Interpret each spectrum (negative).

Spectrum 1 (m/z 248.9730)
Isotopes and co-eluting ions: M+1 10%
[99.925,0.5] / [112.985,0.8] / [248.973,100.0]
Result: Reads as inorganic or metal-containing ion. This scan alone may not settle the call. Estimated probability 0.78. RT 1173 s. Collision energy 25.

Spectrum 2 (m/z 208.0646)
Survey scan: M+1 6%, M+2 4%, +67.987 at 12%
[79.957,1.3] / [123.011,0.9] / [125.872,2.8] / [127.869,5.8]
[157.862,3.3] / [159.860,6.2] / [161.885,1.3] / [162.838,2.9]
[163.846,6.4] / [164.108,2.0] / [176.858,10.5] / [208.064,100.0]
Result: Reads as inorganic or metal-containing ion. Estimated probability 0.80. RT 1173 s. Collision energy 25.

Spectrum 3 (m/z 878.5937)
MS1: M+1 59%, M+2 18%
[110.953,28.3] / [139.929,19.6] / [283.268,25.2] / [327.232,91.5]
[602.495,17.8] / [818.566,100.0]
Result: Ion formula C49H85NO10P-; adduct and structure open. RT 1174 s. Collision energy 25.

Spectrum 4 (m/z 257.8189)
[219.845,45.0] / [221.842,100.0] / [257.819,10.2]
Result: Reads as inorganic or metal-containing ion. Estimated probability 0.80. RT 1174 s. Collision energy 25.

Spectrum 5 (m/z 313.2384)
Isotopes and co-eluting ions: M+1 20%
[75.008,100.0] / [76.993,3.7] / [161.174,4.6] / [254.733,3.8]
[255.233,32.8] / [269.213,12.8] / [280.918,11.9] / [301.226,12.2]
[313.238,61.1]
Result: C18H33O4-; most likely C18H34O4 as [M-H]-. No structure assigned. RT 1174 s. Collision energy 25.

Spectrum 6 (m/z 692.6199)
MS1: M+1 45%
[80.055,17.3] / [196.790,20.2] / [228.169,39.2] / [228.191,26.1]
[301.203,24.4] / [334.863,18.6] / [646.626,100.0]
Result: Ion formula probably C43H82NO5-. RT 1174 s. Collision energy 25.

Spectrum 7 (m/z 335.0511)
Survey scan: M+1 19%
[231.267,19.8] / [244.824,49.5] / [265.048,88.7] = C14H8F3O2- (*C(c1ccc(O)cc1)(c1ccc(O)cc1)C(F)(F)F) / [335.052,100.0] = precursor
Result: Likely Bisphenol AF, Oc1ccc(C(c2ccc(O)cc2)(C(F)(F)F)C(F)(F)F)cc1 (C15H10F6O2, [M-H]-). Likely class: Benzene and substituted derivatives. Estimated probability 0.71. RT 1175 s. Collision energy 25.
Chance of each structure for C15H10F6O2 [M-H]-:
- Bisphenol AF, Oc1ccc(C(c2ccc(O)cc2)(C(F)(F)F)C(F)(F)F)cc1, p=71%
- Oc1ccccc1C(c1ccccc1O)(C(F)(F)F)C(F)(F)F, p=5%
- none of these, p=24%

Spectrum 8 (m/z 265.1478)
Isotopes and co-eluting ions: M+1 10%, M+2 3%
[96.959,5.4] = HO4S- / [110.947,0.8] / [180.033,1.8] / [265.148,100.0] = precursor
Result: Ion formula probably C12H25O4S-. Estimated probability 0.52. RT 1175 s. Collision energy 25.
Chance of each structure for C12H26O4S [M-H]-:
- Dodecyl sulfate, CCCCCCCCCCCCOS(=O)(=O)O, p=34%
- none of these, p=66%

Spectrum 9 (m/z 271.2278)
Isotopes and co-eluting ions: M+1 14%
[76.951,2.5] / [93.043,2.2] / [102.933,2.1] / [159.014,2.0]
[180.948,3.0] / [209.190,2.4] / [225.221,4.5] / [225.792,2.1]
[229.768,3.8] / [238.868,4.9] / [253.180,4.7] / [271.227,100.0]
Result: Ion formula probably C16H31O3-. RT 1176 s. Collision energy 25.

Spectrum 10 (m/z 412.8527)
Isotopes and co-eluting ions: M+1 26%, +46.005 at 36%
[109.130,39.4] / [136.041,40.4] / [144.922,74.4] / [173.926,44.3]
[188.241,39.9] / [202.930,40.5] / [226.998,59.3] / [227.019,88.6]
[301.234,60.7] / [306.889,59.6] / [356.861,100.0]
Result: Reads as inorganic or metal-containing ion. This scan alone may not settle the call. Estimated probability 0.78. RT 1176 s. Collision energy 25.

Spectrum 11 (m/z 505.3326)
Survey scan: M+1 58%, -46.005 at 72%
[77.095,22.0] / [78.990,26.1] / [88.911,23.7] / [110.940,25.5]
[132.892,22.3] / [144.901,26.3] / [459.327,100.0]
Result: Ion formula probably C33H45O4-. Some main peaks are unassigned, so the spectrum may be mixed. RT 1176 s. Collision energy 25.

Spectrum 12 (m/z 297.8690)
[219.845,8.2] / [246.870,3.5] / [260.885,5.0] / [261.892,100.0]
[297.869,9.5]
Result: Reads as inorganic or metal-containing ion. Estimated probability 0.80. RT 1176 s. Collision energy 25.

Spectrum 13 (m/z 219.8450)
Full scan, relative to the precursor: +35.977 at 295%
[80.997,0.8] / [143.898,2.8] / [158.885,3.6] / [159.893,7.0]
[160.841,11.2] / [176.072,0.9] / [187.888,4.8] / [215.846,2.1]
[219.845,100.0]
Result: Reads as inorganic or metal-containing ion. Estimated probability 0.80. RT 1177 s. Collision energy 25.

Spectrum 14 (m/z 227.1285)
[99.924,14.8] / [115.920,54.7] / [158.974,30.3] / [165.091,11.0]
[165.128,26.3] = C11H17O- / [180.830,24.8] / [183.102,22.0] = C10H15O3- / [183.138,100.0] = C11H19O2-
[209.118,12.3] = C12H17O3- / [227.129,99.5] = precursor
Result: Tentatively the lipid FA 12:2;O2 (C12H20O4, [M-H]-). Estimated probability 0.54. The spectrum may be mixed. RT 1177 s. Collision energy 25.

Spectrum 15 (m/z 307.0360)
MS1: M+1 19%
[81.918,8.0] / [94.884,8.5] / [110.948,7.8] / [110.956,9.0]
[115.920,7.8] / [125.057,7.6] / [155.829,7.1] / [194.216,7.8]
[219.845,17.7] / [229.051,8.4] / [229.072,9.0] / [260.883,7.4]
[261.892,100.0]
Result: Reads as inorganic or metal-containing ion. Estimated probability 0.65. RT 1178 s. Collision energy 25.

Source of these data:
Species: Mus musculus
Mass spectrometer: Thermo Q Exactive Plus Orbitrap
Treatment: 24 h fasting then N-acetylcysteine
Genotype: wild type
Material: liver
Time: 3 h NAC
Method: negative mode, reversed phase C18
Sample: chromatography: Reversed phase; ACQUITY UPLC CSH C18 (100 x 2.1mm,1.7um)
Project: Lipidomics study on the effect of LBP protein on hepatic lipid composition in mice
